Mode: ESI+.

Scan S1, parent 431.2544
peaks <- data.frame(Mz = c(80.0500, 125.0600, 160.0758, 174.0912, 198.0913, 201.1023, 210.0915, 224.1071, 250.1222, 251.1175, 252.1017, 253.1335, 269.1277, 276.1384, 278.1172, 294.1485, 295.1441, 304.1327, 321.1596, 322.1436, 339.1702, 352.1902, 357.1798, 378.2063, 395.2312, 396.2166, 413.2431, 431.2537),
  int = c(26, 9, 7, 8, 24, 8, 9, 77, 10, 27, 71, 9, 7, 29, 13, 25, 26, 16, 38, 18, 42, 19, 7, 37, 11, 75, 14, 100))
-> Reads as calcium adduct ion (CaC18H39N4O5+). RT = 5.2 min

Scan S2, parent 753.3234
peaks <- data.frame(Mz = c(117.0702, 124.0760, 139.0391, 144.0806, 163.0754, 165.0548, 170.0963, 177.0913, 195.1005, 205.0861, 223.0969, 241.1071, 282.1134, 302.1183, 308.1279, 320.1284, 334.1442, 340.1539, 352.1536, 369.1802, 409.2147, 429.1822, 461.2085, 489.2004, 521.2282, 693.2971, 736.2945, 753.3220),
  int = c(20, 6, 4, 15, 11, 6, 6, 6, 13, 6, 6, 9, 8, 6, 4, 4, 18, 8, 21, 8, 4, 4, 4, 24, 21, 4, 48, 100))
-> Small ions: 170.0963 C12H12N+, 144.0806 C10H10N+, 139.0391 C7H7O3+, 124.0760 C7H10NO+, 117.0702 C9H9+. RT = 5.2 min

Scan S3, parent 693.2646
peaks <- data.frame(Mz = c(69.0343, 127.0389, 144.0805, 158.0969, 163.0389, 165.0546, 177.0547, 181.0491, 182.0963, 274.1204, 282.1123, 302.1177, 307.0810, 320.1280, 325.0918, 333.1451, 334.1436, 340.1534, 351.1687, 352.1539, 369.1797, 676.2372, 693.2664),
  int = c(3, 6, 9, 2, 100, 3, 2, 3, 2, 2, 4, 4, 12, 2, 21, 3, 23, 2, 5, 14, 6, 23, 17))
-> Tentative composition C36H41N2O12+. A better scan would help confirm this. RT = 5.2 min.
Possible structures for C36H40N2O12 [M+H]+ (probability): C=CC1C(OC2OC(COC(=O)C=Cc3ccc(O)c(OC)c3)C(O)C(O)C2O)OC=C(C(=O)O)C1CC1NCCc2c1[nH]c1ccccc21 (in silico) (0.08); C=CC1C(OC2OC(COC(=O)C=Cc3ccc(OC)c(O)c3)C(O)C(O)C2O)OC=C(C(=O)O)C1CC1NCCc2c1[nH]c1ccccc21 (in silico) (0.03); none of these (0.89)
Fragment ions: 693.2664: C36H41N2O12+ (precursor); 352.1539: C21H22NO4+; 334.1436: C21H20NO3+; 325.0918: C15H17O8+; 307.0810: C15H15O7+; 282.1123: C17H16NO3+; 163.0389: C9H7O3+; 144.0805: C10H10N+; 127.0389: C6H7O3+

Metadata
Organism or sample type: Phyla scaberrima
Instrument: Orbitrap Fusion
Material: leaf
Setting: botanical garden, adult live plants
Project: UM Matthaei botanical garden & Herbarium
Tags: Plant peptides
